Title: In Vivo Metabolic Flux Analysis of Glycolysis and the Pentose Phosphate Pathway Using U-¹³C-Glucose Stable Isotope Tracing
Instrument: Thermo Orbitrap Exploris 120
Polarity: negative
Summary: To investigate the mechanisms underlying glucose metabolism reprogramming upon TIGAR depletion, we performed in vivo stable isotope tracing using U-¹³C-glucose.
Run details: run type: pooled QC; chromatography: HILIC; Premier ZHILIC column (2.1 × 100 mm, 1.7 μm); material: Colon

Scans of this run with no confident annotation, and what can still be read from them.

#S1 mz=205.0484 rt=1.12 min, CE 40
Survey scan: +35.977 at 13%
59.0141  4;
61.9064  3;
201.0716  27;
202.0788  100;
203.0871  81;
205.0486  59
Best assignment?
Tentative composition C9H10NaO4-. This ion alone may not settle the call. Much of the strong signal is not assigned to this ion.

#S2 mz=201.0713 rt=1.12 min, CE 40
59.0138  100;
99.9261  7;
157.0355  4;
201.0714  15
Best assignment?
Composition C16H9-; not identified further. May be an in-source fragment. Much of the strong signal is not assigned to this ion. The spectrum may be mixed.

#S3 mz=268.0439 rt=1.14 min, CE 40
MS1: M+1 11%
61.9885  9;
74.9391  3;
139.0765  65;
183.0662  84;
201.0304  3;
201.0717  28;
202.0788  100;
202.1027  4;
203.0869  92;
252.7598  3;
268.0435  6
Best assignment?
Tentative composition C9H11NNaO7-. This ion alone may not settle the call. Much of the strong signal is not assigned to this ion.
